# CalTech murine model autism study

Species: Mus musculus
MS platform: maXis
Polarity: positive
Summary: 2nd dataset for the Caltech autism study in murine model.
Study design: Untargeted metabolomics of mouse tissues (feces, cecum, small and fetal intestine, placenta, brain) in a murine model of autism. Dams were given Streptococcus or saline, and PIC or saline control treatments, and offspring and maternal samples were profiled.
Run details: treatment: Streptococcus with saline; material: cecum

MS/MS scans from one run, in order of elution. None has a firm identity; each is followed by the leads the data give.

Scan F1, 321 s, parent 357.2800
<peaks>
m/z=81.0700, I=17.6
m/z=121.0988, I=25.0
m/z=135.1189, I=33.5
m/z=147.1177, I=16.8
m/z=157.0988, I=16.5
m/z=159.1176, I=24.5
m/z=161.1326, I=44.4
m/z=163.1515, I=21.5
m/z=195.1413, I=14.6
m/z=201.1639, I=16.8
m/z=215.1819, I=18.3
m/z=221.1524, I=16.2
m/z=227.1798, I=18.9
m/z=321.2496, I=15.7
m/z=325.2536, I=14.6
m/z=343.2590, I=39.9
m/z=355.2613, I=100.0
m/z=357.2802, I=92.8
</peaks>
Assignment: Composition C24H37O2+; not identified further. This scan alone may not settle the call.

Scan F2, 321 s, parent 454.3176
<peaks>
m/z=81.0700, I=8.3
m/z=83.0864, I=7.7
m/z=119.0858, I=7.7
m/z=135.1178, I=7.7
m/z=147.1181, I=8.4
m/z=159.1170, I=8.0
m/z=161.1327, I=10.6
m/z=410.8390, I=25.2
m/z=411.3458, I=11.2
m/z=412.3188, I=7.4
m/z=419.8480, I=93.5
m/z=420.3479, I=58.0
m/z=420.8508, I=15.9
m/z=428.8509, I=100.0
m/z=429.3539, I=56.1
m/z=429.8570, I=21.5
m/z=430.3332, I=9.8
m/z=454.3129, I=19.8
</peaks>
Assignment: Low-mass fragments fit 161.1327 C12H17+, 159.1170 C12H15+, 119.0858 C9H11+, 81.0700 C6H9+.

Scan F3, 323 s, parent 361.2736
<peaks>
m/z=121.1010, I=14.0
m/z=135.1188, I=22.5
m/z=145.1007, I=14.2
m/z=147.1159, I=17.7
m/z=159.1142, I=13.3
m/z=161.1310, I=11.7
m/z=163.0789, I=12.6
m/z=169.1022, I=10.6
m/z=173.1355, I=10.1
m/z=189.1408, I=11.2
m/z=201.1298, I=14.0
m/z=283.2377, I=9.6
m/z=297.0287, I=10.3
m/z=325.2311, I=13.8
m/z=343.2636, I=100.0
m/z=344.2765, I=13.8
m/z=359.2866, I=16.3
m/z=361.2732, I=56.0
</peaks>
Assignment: Composition C23H37O3+; not identified further.

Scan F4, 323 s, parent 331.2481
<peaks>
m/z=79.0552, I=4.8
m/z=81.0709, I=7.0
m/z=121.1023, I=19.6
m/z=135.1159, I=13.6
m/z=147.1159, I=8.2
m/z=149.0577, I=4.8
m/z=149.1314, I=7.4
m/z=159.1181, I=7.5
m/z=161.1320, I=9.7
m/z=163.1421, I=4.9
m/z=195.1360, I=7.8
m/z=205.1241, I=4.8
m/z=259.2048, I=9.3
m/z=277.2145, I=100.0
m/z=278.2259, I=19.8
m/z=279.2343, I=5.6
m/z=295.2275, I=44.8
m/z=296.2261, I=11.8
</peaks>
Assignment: Composition C18H35O5+; not identified further. This scan alone may not settle the call.

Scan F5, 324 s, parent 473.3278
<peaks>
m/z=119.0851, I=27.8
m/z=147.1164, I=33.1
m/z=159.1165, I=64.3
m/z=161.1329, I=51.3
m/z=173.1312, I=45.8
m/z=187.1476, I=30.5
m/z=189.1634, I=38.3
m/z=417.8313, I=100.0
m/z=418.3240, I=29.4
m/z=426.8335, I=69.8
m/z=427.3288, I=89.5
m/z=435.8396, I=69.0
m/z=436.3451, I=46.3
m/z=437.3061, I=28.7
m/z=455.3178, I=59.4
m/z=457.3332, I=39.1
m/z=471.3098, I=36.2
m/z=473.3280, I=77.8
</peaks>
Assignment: Ion formula probably C29H45O5+. This scan alone may not settle the call.

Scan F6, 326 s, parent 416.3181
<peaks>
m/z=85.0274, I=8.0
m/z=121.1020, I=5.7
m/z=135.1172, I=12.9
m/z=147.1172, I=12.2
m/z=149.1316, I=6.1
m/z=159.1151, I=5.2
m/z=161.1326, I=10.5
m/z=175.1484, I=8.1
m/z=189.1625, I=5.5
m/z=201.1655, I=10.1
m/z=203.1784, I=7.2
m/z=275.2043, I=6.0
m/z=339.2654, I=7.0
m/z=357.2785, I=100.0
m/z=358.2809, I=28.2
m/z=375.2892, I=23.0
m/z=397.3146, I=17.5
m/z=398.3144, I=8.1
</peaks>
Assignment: Ion formula probably C26H42NO3+. This scan alone may not settle the call.
Peaks: m/z 375.2892 C24H39O3+ (loss of C2H3N); m/z 357.2785 C24H37O2+ (loss of C2H5NO); m/z 175.1484 C13H19+; m/z 161.1326 C12H17+; m/z 147.1172 C11H15+; m/z 135.1172 C10H15+; m/z 121.1020 C9H13+

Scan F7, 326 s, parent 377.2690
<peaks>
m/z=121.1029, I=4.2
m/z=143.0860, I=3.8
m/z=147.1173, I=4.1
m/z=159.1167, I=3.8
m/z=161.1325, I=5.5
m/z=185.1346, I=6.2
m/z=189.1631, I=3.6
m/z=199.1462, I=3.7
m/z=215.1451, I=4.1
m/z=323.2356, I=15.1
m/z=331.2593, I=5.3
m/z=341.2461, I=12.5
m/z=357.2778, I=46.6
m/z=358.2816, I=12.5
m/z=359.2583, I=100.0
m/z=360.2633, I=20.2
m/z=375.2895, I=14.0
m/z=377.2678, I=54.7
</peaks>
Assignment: Ion formula probably C23H37O4+.
Peaks: m/z 377.2678 precursor; m/z 359.2583 C23H35O3+ (loss of H2O); m/z 341.2461 C23H33O2+ (loss of 2 H2O); m/z 161.1325 C12H17+; m/z 147.1173 C11H15+

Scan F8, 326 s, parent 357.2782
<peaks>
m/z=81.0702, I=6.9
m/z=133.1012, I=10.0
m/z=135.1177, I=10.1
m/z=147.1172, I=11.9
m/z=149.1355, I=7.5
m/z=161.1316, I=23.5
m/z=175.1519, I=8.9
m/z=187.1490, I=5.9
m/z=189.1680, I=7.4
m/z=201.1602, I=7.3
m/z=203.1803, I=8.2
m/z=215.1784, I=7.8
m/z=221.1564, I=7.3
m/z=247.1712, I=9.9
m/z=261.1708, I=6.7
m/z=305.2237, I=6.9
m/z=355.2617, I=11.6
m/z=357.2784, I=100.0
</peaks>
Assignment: Composition C24H37O2+; not identified further.
